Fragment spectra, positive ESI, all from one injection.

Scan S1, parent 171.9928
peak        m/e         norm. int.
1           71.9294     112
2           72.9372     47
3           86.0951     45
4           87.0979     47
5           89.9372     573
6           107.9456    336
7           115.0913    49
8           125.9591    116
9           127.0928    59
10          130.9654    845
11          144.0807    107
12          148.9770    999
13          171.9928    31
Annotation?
Reads as inorganic or metal-containing ion. tR 465 s.

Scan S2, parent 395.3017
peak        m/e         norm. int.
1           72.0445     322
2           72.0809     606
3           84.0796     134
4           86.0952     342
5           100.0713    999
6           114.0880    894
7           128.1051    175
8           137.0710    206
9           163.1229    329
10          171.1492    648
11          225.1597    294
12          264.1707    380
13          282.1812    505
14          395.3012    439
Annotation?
Low-mass fragments fit 72.0809 C4H10N+, 72.0445 C3H6NO+. tR 471 s.

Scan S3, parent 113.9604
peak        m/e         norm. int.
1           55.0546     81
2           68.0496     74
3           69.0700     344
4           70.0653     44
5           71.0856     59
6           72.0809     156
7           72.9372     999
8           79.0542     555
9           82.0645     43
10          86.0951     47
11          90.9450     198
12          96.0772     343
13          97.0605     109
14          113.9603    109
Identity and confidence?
Unknown. tR 456 s.

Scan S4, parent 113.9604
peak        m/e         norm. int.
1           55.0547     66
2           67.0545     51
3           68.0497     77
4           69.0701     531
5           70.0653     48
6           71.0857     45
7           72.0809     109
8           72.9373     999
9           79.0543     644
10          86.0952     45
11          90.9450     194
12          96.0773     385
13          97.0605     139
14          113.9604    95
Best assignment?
Not annotated. tR 470 s.

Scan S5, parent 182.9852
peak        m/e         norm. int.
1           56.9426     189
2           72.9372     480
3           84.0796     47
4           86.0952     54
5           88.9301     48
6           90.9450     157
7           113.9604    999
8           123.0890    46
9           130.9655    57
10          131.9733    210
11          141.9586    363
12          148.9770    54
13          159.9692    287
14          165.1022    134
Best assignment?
Reads as inorganic or metal-containing ion. tR 456 s.

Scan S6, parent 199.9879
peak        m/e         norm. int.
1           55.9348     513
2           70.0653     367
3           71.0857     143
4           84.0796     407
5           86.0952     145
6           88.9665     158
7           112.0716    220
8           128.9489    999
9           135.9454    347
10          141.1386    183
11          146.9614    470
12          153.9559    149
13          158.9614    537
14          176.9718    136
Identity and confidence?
Reads as inorganic or metal-containing ion. tR 455 s.

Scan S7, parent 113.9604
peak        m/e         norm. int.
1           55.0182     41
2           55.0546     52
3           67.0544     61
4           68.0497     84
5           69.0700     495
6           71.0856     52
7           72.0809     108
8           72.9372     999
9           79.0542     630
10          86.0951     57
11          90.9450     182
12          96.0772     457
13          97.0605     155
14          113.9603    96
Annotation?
Unassigned. tR 461 s.

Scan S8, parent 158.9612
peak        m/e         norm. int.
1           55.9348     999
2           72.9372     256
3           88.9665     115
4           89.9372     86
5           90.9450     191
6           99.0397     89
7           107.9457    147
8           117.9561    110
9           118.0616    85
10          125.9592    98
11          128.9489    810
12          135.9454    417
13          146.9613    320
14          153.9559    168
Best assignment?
Reads as inorganic or metal-containing ion. tR 469 s.

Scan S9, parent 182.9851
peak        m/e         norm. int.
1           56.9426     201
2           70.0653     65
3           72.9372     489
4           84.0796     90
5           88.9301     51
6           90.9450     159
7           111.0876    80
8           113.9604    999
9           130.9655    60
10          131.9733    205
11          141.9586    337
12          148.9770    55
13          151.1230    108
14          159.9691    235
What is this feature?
Reads as inorganic or metal-containing ion. tR 468 s.

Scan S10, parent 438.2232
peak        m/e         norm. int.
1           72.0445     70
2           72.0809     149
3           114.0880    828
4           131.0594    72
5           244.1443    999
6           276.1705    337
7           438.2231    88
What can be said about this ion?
Low-mass fragments fit 72.0809 C4H10N+, 72.0445 C3H6NO+. tR 464 s.

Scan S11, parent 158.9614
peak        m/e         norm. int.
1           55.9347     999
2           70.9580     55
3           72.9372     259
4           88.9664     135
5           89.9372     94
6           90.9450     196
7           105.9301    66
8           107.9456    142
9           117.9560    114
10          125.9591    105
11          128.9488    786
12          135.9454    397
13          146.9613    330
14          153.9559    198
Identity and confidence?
Reads as inorganic or metal-containing ion. tR 451 s.

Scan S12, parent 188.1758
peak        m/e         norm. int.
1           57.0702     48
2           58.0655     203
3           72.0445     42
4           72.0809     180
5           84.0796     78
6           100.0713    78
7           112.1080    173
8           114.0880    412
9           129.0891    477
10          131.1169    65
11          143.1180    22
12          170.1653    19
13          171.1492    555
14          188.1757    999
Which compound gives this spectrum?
[M+H]+ of C9H21N3O; best candidate, uncertain: N8-Acetylspermidine, CC(=O)NCCCCNCCCN. tR 455 s.

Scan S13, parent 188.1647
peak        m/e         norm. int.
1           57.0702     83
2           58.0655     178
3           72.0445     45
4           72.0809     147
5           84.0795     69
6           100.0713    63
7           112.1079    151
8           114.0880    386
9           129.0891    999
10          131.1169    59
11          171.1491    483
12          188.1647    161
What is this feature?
Ion C10H22NO2+, likely [M]+ of C10H22NO2; structure open. Some main peaks are unassigned, so the spectrum may be mixed. tR 457 s.

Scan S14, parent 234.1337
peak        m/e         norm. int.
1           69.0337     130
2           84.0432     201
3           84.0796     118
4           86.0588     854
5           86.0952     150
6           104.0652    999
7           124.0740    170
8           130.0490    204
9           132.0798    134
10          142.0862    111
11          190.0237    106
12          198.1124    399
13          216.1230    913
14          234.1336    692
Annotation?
Ion C10H20NO5+, likely [M+H]+ of C10H19NO5; structure open. A better scan would help confirm this. tR 473 s.
Peaks:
- 234.1336 C10H20NO5+ (precursor)
- 216.1230 C10H18NO4+ (loss of H2O)
- 198.1124 C10H16NO3+ (loss of 2 H2O)
- 142.0862 C7H12NO2+ (loss of C3H8O3)
- 132.0798 C9H10N+ (loss of CH10O5)
- 130.0490 C5H8NO3+ (loss of C5H12O2)
- 86.0952 C5H12N+ (loss of C5H8O5)
- 86.0588 C4H8NO+ (loss of C6H12O4)
- 84.0796 C5H10N+ (loss of C5H10O5)
- 84.0432 C4H6NO+ (loss of C6H14O4)
- 69.0337 C4H5O+ (loss of C6H15NO4)
Ranked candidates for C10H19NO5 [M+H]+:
- CC(O)C(C)(C)C(O)C(=O)NCCC(=O)O (16%)
- something else (84%)

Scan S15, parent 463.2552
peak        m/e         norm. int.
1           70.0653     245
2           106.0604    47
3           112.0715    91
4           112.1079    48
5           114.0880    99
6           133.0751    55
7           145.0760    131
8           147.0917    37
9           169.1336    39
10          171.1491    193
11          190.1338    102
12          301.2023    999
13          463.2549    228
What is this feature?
Mass differences fit C6H10O5 to 301.2023. Low-mass fragments fit 133.0751 C8H9N2+, 70.0653 C4H8N+. Possible markers: 70.0653 (proline immonium). tR 471 s.

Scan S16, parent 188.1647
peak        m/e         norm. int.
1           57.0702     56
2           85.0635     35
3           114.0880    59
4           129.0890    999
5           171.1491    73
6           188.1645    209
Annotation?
Ion C10H22NO2+, likely [M]+ of C10H22NO2; structure open. Some main peaks are unassigned, so the spectrum may be mixed. tR 462 s.

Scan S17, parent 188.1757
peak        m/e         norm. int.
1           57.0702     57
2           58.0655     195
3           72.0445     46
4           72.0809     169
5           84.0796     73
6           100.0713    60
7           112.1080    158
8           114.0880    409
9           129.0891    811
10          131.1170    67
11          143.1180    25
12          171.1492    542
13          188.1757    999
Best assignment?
[M+H]+ of C9H21N3O; best candidate, uncertain: N8-Acetylspermidine, CC(=O)NCCCCNCCCN. tR 460 s.

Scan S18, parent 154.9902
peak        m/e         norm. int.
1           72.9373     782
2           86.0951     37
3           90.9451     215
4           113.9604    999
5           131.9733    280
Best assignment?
Reads as inorganic or metal-containing ion. tR 453 s.

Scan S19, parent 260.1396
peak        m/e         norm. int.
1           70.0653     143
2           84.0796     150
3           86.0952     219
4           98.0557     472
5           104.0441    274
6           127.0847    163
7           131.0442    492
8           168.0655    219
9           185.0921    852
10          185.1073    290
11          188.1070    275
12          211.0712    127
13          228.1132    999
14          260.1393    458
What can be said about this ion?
Mass differences fit CH4O to 228.1132, C2H5NO2 to 185.1073. Low-mass fragments fit 70.0653 C4H8N+. tR 459 s.

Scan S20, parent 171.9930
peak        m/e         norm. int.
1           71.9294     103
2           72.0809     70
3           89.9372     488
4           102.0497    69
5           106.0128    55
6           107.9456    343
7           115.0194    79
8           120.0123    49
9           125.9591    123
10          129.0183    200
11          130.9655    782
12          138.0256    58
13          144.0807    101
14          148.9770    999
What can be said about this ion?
Reads as inorganic or metal-containing ion. tR 451 s.

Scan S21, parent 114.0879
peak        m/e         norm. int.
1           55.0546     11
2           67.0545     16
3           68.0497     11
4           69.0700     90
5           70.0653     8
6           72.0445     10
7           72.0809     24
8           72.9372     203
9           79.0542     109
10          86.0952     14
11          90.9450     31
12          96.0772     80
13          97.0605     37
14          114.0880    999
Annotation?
Mass differences fit NH3 to 97.0605, H2O to 96.0772. tR 467 s.

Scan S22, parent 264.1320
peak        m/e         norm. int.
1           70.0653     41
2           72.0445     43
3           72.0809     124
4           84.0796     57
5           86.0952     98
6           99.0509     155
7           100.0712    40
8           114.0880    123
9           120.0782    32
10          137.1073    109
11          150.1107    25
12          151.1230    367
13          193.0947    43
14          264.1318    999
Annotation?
Ion C11H19N3NaO3+, likely [M+Na]+ of C11H19N3O3; structure open. Class: Carboxylic acids and derivatives. Another ion of the same compound would help confirm this. tR 473 s.
Peaks:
- 264.1318 C11H19N3NaO3+ (precursor)
- 193.0947 C8H14N2NaO2+ (loss of C3H5NO)
- 151.1230 C9H15N2+ (loss of C2H4NNaO3)
- 137.1073 C8H13N2+ (loss of C3H6NNaO3)
- 120.0782 C6H11NNa+ (loss of C5H8N2O3)
- 86.0952 C5H12N+ (loss of C6H7N2NaO3)
- 84.0796 C5H10N+ (loss of C6H9N2NaO3)
- 72.0809 C4H10N+ (loss of C7H9N2NaO3)
- 72.0445 C3H6NO+ (loss of C8H13N2NaO2)
- 70.0653 C4H8N+ (loss of C7H11N2NaO3)

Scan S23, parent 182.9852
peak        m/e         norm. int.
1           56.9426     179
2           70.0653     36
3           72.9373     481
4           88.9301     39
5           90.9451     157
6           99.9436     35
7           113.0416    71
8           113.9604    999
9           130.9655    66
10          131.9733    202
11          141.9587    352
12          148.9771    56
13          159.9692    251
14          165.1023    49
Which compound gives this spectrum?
Reads as inorganic or metal-containing ion. tR 474 s.

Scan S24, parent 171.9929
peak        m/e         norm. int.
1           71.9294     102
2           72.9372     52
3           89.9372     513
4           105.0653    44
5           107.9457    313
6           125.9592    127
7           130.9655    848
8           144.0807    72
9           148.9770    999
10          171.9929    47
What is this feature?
Reads as inorganic or metal-containing ion. tR 475 s.

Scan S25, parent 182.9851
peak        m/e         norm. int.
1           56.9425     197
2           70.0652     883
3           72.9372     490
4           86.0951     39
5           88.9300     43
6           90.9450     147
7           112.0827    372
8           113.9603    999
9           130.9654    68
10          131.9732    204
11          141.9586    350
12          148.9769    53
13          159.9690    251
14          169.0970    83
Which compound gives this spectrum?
Reads as inorganic or metal-containing ion. tR 463 s.

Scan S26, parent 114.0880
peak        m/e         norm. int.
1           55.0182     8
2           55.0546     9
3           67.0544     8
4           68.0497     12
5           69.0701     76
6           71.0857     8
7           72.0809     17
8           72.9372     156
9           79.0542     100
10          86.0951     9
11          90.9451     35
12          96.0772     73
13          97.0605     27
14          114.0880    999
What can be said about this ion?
Mass differences fit NH3 to 97.0605, H2O to 96.0772. tR 476 s.

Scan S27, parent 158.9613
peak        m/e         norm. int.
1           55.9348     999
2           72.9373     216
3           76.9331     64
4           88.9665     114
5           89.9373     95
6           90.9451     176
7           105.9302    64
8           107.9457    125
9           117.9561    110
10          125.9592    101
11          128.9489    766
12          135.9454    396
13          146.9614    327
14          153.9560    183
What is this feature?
Reads as inorganic or metal-containing ion. tR 474 s.

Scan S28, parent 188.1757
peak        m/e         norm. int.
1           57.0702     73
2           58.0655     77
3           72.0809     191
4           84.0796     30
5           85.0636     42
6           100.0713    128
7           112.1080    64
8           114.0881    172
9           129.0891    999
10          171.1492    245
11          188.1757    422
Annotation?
[M+H]+ of C9H21N3O; best candidate, uncertain: N8-Acetylspermidine, CC(=O)NCCCCNCCCN. tR 471 s.

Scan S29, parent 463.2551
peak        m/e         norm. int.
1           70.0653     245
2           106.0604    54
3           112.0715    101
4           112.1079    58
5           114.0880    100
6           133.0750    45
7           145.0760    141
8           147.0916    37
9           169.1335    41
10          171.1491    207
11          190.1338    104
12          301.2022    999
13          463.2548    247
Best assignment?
Mass differences fit C6H10O5 to 301.2022. Low-mass fragments fit 70.0653 C4H8N+. Possible markers: 70.0653 (proline immonium). tR 462 s.

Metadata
Source: Caenorhabditis elegans
Instrument: Q Exactive HF
Preparation in this study: Methanol extraction of lyophilized worm pellets or spent medium; Vanquish UHPLC, Hypersil GOLD C18, water-acetonitrile with 0.1% formic acid; Q Exactive HF, positive mode, MS2 acquisition.
Genotype: cest-33 mutant
Material: spent medium (exo-metabolome)
Method: positive ion mode
Title: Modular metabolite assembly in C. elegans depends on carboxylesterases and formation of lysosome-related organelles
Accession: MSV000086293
